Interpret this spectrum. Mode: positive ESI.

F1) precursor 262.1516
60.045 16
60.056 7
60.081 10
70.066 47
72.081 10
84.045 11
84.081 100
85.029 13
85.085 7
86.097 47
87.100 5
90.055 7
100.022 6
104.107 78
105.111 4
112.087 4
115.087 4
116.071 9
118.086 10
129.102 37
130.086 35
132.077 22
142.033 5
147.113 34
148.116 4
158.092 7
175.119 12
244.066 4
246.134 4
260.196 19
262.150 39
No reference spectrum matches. Tentative formulas, best first: C9H20N5O4+ 0.81. If right, neutral C9H19N5O4, [M+H]+. Under C9H20N5O4+: fragment formulas: 175.119 C6H15N4O2+, 158.092 C6H12N3O2+, 147.113 C6H15N2O2+, 132.077 C4H10N3O2+, 130.086 C6H12NO2+, 129.102 C6H13N2O+, 118.086 C5H12NO2+, 116.071 C5H10NO2+, 115.087 C5H11N2O+, 112.087 C5H10N3+, 104.107 C5H14NO+, 90.055 C3H8NO2+, 86.097 C5H12N+, 85.029 C4H5O2+, 84.081 C5H10N+, 84.045 C4H6NO+, 72.081 C4H10N+, 70.066 C4H8N+, 60.081 C3H10N+, 60.045 C2H6NO+. Elutes at 21 s.

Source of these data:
Sample origin: Mus musculus
Acquired on: Q Exactive Plus
Preparation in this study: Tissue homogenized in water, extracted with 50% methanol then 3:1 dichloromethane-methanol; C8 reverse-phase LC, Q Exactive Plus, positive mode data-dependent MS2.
Time: 10 days of treatment
Intestine segment position: A
Health: uninfected
Treatment: none (uninfected)
Material: large intestine tissue
Study: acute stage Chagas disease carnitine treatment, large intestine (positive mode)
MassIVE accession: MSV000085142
